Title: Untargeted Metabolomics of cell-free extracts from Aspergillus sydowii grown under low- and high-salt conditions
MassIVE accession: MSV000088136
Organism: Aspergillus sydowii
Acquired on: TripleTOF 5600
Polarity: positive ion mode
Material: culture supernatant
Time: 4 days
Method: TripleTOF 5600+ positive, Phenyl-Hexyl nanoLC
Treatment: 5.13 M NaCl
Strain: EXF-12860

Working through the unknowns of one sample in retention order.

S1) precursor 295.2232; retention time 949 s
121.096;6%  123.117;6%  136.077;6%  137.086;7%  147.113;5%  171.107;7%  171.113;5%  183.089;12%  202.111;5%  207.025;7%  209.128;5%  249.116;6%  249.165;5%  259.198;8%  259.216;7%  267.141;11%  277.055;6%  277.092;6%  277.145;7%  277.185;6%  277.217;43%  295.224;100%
Fragments with one fitting formula: 121.096 C4H13N2O2+. No formula scored well. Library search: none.

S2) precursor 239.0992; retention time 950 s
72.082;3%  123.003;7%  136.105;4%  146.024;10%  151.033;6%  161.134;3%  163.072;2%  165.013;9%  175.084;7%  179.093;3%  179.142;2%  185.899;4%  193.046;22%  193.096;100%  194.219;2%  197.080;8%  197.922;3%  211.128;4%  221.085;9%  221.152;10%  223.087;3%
Tentative composition C11H15N2O4+. Confidence 0.59.
Annotated peaks: 197.080 C10H13O4+ loss of CH2N2; 193.096 C10H13N2O2+ loss of CH2O2
Ranked candidates for C11H14N2O4 [M+H]+: CC(C)C(NC(=O)c1ccc[nH]c1=O)C(=O)O, p=0.35; none of these, p=0.65

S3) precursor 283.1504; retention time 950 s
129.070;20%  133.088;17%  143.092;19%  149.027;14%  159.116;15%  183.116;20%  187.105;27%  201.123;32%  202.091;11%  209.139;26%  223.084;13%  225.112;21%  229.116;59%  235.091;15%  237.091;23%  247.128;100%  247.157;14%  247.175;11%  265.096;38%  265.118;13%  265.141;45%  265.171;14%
Tentative composition C15H23O5+.

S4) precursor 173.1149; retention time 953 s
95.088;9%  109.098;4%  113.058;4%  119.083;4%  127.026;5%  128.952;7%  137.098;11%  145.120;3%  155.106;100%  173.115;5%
Likely formula C9H16O3 ([M+H]+, ion C9H17O3+). A better scan would help confirm this. Confidence 0.81.
Annotated peaks: 173.115 C9H17O3+ precursor; 155.106 C9H15O2+ loss of H2O
Ranked candidates for C9H16O3 [M+H]+: Hexacyclonate, O=C(O)CC1(CO)CCCCC1, p=0.20; 6-(2-hydroxybutyl)oxan-2-one, CCC(O)CC1CCCC(=O)O1, p=0.07; FA 9:1+1O, O=CCCCCCCCC(=O)O, p=0.07; 8-oxo-nonanoic acid, CC(=O)CCCCCCC(=O)O, p=0.06; none of these, p=0.60

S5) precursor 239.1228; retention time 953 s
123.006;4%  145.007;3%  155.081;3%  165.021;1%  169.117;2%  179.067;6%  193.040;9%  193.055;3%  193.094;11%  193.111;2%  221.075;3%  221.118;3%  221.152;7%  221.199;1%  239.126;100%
Ion formula C11H20NaO4+; adduct and structure open. This ion alone may not settle the call.

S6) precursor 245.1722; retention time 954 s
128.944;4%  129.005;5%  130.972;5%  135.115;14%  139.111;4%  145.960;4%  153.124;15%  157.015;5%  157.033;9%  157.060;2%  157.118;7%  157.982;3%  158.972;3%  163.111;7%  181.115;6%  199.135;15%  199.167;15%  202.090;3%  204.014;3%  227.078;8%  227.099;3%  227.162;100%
Tentative composition C13H25O4+. This ion alone may not settle the call.

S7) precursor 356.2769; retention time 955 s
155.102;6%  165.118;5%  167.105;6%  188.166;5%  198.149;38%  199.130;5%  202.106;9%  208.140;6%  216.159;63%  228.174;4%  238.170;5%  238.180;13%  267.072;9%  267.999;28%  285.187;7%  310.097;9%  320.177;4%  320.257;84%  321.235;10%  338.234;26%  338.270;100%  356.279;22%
Likely formula C20H37NO4 ([M+H]+, ion C20H38NO4+). Confidence 0.79.
Annotated peaks: 356.279 C20H38NO4+ precursor; 338.270 C20H36NO3+ loss of H2O; 320.257 C20H34NO2+ loss of 2 H2O; 238.180 C14H24NO2+ loss of C6H14O2; 216.159 C11H22NO3+ loss of C9H16O; 202.106 C9H16NO4+ loss of C11H22; 198.149 C11H20NO2+ loss of C9H18O2
Ranked candidates for C20H37NO4 [M+H]+: CCCCCC(O)CCC1CN(C)C(=O)C1CCCCCCC(=O)O, p=0.06; CCCCCC(O)CCC1CCCC(=O)N1CCCCCCC(=O)O, p=0.05; none of these, p=0.89

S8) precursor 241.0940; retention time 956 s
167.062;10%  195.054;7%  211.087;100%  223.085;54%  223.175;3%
Losses from the precursor: H2O to 223.085. Candidate ion formulas, none certain: C14H13N2O2+, score 0.61. The first would be C14H12N2O2 as [M+H]+. Under C14H13N2O2+: fragment formulas: 223.085 C14H11N2O+, 211.087 C13H11N2O+, 195.054 C12H7N2O+. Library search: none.

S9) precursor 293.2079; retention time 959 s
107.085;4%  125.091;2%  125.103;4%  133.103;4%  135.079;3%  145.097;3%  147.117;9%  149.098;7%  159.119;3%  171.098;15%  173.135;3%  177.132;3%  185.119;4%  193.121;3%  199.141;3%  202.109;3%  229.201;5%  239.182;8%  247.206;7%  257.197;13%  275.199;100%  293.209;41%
Likely formula C18H28O3 ([M+H]+, ion C18H29O3+). Confidence 0.84.
Annotated peaks: 293.209 C18H29O3+ precursor; 275.199 C18H27O2+ loss of H2O; 247.206 C17H27O+ loss of CH2O2; 147.117 C11H15+ loss of C7H14O3; 107.085 C8H11+ loss of C10H18O3

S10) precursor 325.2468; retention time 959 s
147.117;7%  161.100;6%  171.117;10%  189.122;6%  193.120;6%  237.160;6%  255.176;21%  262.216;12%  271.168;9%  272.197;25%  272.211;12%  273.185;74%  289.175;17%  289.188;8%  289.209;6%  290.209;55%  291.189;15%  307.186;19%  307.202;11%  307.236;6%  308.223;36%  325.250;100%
Tentative composition C18H33N2O3+.

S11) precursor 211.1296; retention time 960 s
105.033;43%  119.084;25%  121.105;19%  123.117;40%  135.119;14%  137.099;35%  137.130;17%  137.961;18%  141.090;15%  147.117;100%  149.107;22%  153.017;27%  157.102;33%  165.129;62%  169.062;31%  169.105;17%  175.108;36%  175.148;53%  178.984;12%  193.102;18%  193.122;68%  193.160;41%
Ion formula C12H19O3+; adduct and structure open. A better scan would help confirm this.

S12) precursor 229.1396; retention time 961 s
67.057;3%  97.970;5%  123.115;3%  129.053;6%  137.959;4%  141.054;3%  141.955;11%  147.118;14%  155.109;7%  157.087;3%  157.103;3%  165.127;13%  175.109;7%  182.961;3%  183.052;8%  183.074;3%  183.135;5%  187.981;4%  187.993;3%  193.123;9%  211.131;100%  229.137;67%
Losses from the precursor: H2O to 211.131. Candidate ion formulas, none certain: C10H22NaO4+, score 0.27. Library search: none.

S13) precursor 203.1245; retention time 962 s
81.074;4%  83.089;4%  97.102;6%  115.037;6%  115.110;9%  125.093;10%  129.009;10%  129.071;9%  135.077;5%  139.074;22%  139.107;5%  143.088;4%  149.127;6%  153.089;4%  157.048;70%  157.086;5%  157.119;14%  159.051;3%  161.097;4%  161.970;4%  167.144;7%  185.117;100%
Losses from the precursor: CH2O2 to 157.119. Fragments with one fitting formula: 149.127 C6H17N2O2+. No formula scored well. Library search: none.

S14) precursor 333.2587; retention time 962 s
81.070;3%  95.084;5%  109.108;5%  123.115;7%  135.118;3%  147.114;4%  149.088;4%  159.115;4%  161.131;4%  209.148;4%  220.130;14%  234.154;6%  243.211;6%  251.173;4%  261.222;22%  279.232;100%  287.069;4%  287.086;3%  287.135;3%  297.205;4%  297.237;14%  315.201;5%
Tentative composition C18H37O5+. A better scan would help confirm this. Confidence 0.54.
Annotated peaks: 279.232 C18H31O2+ loss of 3 H2O; 261.222 C18H29O+ loss of H8O4; 243.211 C18H27+ loss of H10O5
Ranked candidates for C18H36O5 [M+H]+: Isophloionolic acid, O=C(O)CCCCCCCC(O)C(O)CCCCCCCCO, p=0.09; 9,10,13-trihydroxystearic acid, CCCCCC(O)CCC(O)C(O)CCCCCCCC(=O)O, p=0.04; 9,10,14-trihydroxyoctadecanoic acid, CCCCC(O)CCCC(O)C(O)CCCCCCCC(=O)O, p=0.03; none of these, p=0.84

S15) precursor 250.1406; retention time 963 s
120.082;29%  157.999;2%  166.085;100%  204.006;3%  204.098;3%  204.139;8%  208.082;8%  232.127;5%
Tentative composition C14H20NO3+. A better scan would help confirm this. Confidence 0.76.
Annotated peaks: 204.139 C13H18NO+ loss of CH2O2; 166.085 C9H12NO2+ loss of C5H8O; 120.082 C8H10N+ loss of C6H10O3

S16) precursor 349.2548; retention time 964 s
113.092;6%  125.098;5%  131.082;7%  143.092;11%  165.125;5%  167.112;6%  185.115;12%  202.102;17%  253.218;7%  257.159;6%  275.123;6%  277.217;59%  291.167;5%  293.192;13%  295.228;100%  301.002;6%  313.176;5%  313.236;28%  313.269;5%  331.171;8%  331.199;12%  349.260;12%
Tentative composition C18H37O6+. Confidence 0.82.
Annotated peaks: 349.260 C18H37O6+ precursor; 313.236 C18H33O4+ loss of 2 H2O; 295.228 C18H31O3+ loss of 3 H2O; 277.217 C18H29O2+ loss of H8O4
Ranked candidates for C18H36O6 [M+H]+: 9,10,12,13-Tetrahydroxyoctadecanoic acid, CCCCCC(O)C(O)CC(O)C(O)CCCCCCCC(=O)O, p=0.20; none of these, p=0.80

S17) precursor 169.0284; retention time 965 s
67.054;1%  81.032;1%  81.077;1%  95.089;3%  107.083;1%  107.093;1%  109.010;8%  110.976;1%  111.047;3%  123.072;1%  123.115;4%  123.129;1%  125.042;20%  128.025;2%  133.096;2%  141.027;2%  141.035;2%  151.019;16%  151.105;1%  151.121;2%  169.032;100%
Losses from the precursor: H2O to 151.019. No formula scored well. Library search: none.

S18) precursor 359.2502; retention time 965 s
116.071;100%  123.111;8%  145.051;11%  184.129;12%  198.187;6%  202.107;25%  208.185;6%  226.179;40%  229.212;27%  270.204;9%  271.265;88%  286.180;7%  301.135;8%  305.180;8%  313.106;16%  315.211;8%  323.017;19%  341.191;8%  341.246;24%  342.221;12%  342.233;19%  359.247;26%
Fragments with one fitting formula: 116.071 C5H10NO2+. No formula scored well. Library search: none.

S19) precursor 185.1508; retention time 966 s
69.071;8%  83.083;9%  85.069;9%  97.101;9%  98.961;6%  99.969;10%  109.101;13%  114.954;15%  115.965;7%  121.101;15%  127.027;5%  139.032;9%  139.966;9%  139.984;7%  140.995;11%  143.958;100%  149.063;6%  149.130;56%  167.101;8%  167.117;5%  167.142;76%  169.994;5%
Losses from the precursor: H2O to 167.142. Fragments with one fitting formula: 109.101 C8H13+. No formula scored well. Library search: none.

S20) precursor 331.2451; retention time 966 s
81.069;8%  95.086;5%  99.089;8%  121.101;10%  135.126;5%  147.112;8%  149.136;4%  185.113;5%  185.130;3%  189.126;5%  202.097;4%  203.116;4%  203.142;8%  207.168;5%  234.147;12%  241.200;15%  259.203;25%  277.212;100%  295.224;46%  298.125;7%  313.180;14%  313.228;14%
Tentative composition C18H35O5+.

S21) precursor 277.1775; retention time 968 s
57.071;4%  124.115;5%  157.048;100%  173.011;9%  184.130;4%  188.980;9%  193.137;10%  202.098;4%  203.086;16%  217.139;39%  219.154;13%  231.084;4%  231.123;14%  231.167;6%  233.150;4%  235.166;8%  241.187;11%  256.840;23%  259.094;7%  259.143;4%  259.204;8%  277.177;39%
Tentative composition C17H25O3+.

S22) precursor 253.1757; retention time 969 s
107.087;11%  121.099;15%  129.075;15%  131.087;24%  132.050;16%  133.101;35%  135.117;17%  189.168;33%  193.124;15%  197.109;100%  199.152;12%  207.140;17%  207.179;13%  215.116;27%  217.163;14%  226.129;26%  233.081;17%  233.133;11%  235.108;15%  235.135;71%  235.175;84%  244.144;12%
No formula scored well. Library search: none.
